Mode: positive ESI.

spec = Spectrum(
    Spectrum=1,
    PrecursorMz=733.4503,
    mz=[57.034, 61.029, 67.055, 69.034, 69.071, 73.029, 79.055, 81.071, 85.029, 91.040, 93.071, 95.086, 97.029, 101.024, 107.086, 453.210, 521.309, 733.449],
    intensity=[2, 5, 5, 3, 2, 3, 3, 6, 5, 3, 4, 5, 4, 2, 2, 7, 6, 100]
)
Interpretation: By mass alone: 95.086 C7H11+, 85.029 C4H5O2+, 81.071 C6H9+. Candidate ion formulas, none certain: C39H66NaO11+ (score 0.13, explains 72%). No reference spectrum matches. CE 27.5.

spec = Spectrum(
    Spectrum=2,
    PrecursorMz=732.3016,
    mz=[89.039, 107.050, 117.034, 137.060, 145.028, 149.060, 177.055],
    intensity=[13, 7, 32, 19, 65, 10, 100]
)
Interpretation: Assigned ions: 177.055 C10H9O3+, 145.028 C9H5O2+, 137.060 C8H9O2+, 117.034 C8H5O+. [M+NH4]+ of C40H42O12; best candidate, uncertain: COc1cc(C=CC(=O)OCC(Cc2ccc(O)c(OC)c2)C(COC(=O)C=Cc2ccc(O)c(OC)c2)Cc2ccc(O)c(OC)c2)ccc1O. (p = 0.63). CE 27.5.
Structure candidates for C40H42O12 [M+NH4]+, most likely first: COc1cc(C=CC(=O)OCC(Cc2ccc(O)c(OC)c2)C(COC(=O)C=Cc2ccc(O)c(OC)c2)Cc2ccc(O)c(OC)c2)ccc1O 0.63; COc1ccc(C=CC(=O)OCC(Cc2ccc(O)c(OC)c2)C(COC(=O)C=Cc2ccc(O)c(OC)c2)Cc2ccc(O)c(OC)c2)cc1O 0.07; other 0.30

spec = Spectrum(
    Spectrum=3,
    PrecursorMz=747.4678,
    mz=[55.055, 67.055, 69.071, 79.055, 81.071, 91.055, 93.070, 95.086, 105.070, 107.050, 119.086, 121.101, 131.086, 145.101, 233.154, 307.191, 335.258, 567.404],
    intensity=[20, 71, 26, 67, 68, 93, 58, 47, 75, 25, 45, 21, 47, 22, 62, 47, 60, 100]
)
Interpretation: Precursor loses C6H12O6 to 567.404. Assigned ions: 567.404 C36H55O5+, 105.070 C8H9+, 91.055 C7H7+, 81.071 C6H9+, 79.055 C6H7+, 67.055 C5H7+. Best ion formula, uncertain: C42H67O11+. (p = 0.69). CE 27.5.

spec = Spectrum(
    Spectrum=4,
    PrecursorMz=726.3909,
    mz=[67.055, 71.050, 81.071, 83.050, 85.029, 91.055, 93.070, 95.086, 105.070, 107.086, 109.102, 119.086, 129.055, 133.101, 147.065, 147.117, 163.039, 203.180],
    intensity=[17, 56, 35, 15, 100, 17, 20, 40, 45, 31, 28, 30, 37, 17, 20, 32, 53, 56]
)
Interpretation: Fragments: 203.180 C15H23+, 85.029 C4H5O2+. Ion C33H60NO16+, likely [M+NH4]+ of C33H56O16; structure open. (p = 0.78). CE 27.5.

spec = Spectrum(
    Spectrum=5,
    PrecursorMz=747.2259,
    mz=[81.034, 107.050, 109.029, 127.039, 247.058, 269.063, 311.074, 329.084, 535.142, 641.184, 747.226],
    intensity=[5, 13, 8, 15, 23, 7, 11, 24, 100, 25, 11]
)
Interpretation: By mass alone: 127.039 C6H7O3+, 109.029 C6H5O2+, 107.050 C7H7O+. Candidate ion formulas, none certain: C37H40NaO15+ (score 0.35, explains 97%). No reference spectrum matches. CE 27.5.

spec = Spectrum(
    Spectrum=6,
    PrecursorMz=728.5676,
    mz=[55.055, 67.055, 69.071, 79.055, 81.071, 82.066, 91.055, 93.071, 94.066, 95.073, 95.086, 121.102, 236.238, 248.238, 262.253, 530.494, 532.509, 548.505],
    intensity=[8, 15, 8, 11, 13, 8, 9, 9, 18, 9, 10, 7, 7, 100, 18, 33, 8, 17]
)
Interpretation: Precursor loses C6H12O6 to 548.505. Fragment formulas: 548.505 C35H66NO3+, 530.494 C35H64NO2+, 262.253 C18H32N+, 248.238 C17H30N+, 94.066 C6H8N+, 67.055 C5H7+. A weak lead: HexCer 35:2;O3, C41H77NO9, [M+H]+. (p = 0.66). CE 27.5.

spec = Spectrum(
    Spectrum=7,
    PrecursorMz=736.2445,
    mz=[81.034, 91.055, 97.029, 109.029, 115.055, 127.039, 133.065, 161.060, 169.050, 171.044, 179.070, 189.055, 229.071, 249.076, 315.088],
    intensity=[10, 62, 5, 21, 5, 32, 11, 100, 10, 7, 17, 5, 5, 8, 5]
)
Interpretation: Candidate ion formulas, none certain: C34H42NO17+ (score 0.76, explains 93%). The first would be C34H38O17 as [M+NH4]+. Under C34H42NO17+: assigned ions: 161.060 C10H9O2+, 127.039 C6H7O3+, 109.029 C6H5O2+, 91.055 C7H7+. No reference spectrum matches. CE 27.5.

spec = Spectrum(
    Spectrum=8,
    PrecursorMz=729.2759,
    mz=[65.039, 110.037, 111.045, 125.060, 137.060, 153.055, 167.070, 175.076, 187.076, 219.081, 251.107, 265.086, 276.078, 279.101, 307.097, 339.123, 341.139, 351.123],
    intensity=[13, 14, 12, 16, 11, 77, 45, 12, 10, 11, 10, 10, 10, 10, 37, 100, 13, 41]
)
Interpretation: Assigned ions: 339.123 C20H19O5+, 153.055 C8H9O3+. Best ion formula, uncertain: C37H45O15+. (p = 0.83). CE 27.5.

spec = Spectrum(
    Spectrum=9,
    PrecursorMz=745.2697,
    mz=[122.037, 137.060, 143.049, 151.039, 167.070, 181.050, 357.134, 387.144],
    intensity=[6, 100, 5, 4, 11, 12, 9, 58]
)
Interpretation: Candidate ion formulas, none certain: C37H45O16+ (score 0.78, explains 98%). The first would be C37H44O16 as [M+H]+. Under C37H45O16+: main product ions: 387.144 C21H23O7+, 137.060 C8H9O2+. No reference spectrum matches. CE 27.5.

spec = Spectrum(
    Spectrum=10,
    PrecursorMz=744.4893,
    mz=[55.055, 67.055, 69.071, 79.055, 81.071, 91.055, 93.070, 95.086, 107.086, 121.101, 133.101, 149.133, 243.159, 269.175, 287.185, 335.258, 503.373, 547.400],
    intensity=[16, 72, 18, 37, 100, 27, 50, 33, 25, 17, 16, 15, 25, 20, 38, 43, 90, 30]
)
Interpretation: By mass alone: 93.070 C7H9+, 81.071 C6H9+, 79.055 C6H7+. No confident formula. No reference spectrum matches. CE 27.5.

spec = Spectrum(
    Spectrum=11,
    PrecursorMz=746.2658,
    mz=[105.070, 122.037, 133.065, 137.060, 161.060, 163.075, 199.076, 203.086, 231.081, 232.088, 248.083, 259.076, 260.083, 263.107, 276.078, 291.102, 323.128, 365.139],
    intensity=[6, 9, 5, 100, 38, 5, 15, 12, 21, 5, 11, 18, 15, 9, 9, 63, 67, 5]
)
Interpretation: Assigned ions: 323.128 C20H19O4+, 291.102 C19H15O3+, 161.060 C10H9O2+, 137.060 C8H9O2+. Best ion formula, uncertain: C36H44NO16+. (p = 0.60). CE 27.5.

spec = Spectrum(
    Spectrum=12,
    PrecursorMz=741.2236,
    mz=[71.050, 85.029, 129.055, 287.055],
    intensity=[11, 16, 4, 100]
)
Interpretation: Assigned ions: 287.055 C15H11O6+, 85.029 C4H5O2+, 71.050 C4H7O+. Tentatively CC1OC(Oc2c(-c3ccc(O)cc3)oc3cc(OC4OC(CO)C(O)C(O)C4OC4OC(C)C(O)C(O)C4O)cc(O)c3c2=O)C(O)C(O)C1O or a related isomer (C33H40O19, [M+H]+). Likely class: Flavonoids. (p = 0.53). CE 27.5.
Structure candidates for C33H40O19 [M+H]+, most likely first: Kaempferol-3-Glucoside-2''-Rhamnoside-7-Rhamnoside, CC1OC(Oc2cc(O)c3c(=O)c(OC4OC(CO)C(O)C(O)C4OC4OC(C)C(O)C(O)C4O)c(-c4ccc(O)cc4)oc3c2)C(O)C(O)C1O 0.16; CC1OC(Oc2cc(O)c3c(=O)c(OC4OC(C)C(O)C(O)C4OC4OC(CO)C(O)C(O)C4O)c(-c4ccc(O)cc4)oc3c2)C(O)C(O)C1O 0.10; CC1OC(Oc2c(-c3ccc(O)cc3)oc3cc(OC4OC(CO)C(O)C(O)C4OC4OC(C)C(O)C(O)C4O)cc(O)c3c2=O)C(O)C(O)C1O 0.09; CC1OC(Oc2cc(O)c3c(=O)c(OC4OC(C)C(OC5OC(CO)C(O)C(O)C5O)C(O)C4O)c(-c4ccc(O)cc4)oc3c2)C(O)C(O)C1O 0.08; other 0.57

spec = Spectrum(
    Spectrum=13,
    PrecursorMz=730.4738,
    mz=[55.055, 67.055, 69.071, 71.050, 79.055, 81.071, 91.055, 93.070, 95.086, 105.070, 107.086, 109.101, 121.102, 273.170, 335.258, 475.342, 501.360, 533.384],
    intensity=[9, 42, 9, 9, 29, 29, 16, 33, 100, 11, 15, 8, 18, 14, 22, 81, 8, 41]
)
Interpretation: Peaks explained: 533.384 C32H53O6+, 475.342 C29H47O5+, 95.086 C7H11+, 67.055 C5H7+. Ion C38H68NO12+, likely [M+NH4]+ of C38H64O12; structure open. (p = 0.72). CE 27.5.

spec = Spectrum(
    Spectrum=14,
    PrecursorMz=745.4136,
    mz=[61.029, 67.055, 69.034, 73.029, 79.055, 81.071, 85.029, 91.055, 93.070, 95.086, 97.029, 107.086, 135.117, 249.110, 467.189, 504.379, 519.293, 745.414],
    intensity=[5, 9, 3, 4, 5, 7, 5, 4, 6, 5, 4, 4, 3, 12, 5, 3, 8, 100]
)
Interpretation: Fragment formulas: 249.110 C12H18NaO4+, 67.055 C5H7+. Ion C39H62NaO12+, likely [M+Na]+ of C39H62O12; structure open. (p = 0.77). CE 27.5.

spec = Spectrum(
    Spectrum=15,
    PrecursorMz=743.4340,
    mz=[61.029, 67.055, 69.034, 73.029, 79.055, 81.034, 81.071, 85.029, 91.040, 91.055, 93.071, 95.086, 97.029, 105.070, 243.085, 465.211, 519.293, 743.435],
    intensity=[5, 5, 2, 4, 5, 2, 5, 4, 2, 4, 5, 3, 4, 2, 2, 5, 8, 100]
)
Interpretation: Main product ions: 519.293 C27H44NaO8+, 465.211 C22H34NaO9+. Ion C40H64NaO11+, likely [M+Na]+ of C40H64O11; structure open. (p = 0.76). CE 27.5.

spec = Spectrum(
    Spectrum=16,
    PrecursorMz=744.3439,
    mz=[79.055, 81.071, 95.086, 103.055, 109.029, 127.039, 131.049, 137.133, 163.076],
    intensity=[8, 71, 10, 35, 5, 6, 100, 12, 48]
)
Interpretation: Best ion formula, uncertain: C35H54NO16+. (p = 0.57). CE 27.5.

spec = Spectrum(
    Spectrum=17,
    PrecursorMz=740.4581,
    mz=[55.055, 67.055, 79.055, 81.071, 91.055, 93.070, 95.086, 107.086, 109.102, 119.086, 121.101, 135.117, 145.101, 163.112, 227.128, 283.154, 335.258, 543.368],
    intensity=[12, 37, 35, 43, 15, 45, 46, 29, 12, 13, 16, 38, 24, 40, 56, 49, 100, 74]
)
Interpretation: Best ion formula, uncertain: C39H66NO12+. (p = 0.64). CE 27.5.

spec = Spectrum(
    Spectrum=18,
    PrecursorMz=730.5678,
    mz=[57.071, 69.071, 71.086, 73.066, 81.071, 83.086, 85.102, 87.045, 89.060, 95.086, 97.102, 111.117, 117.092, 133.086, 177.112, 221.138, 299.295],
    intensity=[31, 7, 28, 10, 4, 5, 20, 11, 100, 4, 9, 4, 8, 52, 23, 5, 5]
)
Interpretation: Best ion formula, uncertain: C37H80NO12+. (p = 0.58). CE 27.5.
Structure candidates for C37H76O12 [M+NH4]+, most likely first: CCCCCCCCCCCCCCCOCCOCCOCCOCCOCCOCCOCCOCCOCCOCCOCCO 0.50; other 0.50

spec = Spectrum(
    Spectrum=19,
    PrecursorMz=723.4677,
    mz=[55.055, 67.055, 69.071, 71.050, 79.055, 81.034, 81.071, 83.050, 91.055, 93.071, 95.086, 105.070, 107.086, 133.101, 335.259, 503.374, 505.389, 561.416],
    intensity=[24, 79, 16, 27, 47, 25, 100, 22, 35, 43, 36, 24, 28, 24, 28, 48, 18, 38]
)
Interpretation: Precursor loses C6H10O5 to 561.416. Peaks explained: 503.374 C31H51O5+, 81.071 C6H9+, 79.055 C6H7+, 67.055 C5H7+. Best ion formula, uncertain: C40H67O11+. (p = 0.56). CE 27.5.

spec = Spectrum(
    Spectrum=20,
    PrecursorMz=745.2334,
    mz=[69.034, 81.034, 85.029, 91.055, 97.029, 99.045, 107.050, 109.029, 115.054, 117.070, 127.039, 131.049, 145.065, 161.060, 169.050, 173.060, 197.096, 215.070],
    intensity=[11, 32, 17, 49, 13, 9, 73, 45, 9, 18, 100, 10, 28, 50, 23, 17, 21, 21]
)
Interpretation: Fragment formulas: 161.060 C10H9O2+, 127.039 C6H7O3+, 109.029 C6H5O2+, 107.050 C7H7O+, 91.055 C7H7+, 81.034 C5H5O+. Best ion formula, uncertain: C36H41O17+. (p = 0.61). CE 27.5.

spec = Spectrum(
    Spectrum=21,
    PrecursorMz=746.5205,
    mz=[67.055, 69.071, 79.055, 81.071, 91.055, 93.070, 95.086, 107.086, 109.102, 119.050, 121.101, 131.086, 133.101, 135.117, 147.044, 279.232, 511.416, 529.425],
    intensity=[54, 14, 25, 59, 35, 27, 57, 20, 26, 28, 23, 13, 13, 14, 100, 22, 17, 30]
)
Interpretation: Candidate ion formulas, none certain: C43H72NO9+ (score 0.65, explains 76%). The first would be C43H71NO9 as [M+H]+. Under C43H72NO9+: fragment formulas: 147.044 C9H7O2+, 81.071 C6H9+. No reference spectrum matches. CE 27.5.

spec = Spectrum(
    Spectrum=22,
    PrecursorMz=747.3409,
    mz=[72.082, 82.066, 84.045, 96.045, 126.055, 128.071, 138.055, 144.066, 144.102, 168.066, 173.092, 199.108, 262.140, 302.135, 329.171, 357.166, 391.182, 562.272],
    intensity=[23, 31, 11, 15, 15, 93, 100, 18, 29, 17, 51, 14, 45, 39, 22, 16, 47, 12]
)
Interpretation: Fragments: 262.140 C10H20N3O5+, 173.092 C7H13N2O3+, 138.055 C7H8NO2+, 128.071 C6H10NO2+. Ion C31H51N6O15+, likely [M+H]+ of C31H50N6O15; structure open. (p = 0.75). CE 27.5.

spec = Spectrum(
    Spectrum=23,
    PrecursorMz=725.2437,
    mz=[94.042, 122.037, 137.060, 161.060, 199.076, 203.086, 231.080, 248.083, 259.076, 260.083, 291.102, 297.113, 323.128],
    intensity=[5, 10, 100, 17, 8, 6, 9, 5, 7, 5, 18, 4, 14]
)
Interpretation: Candidate ion formulas, none certain: C37H41O15+ (score 0.73, explains 97%). The first would be C37H40O15 as [M+H]+. Under C37H41O15+: assigned ions: 291.102 C19H15O3+, 137.060 C8H9O2+. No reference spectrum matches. CE 27.5.

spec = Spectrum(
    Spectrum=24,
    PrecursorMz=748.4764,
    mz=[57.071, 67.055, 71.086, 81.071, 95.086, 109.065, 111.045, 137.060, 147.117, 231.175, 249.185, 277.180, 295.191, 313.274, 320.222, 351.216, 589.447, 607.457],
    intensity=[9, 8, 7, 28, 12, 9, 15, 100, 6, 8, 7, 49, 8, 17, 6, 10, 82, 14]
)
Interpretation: Precursor loses C2H8NO4P to 607.457. Fragment formulas: 589.447 C36H61O6+, 137.060 C8H9O2+. Best ion formula, uncertain: C38H71NO11P+. (p = 0.52). CE 27.5.

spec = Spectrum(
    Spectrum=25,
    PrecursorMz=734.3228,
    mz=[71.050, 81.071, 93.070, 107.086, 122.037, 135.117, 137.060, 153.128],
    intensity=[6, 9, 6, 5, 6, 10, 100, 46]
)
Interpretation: Best ion formula, uncertain: C33H52NO17+. (p = 0.57). CE 27.5.

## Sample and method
Source given for the study: Arundina graminifolia
Instrument: Q Exactive
Project: Reference metabolome of Arundina graminifolia, several tissues, redundant spectra removed
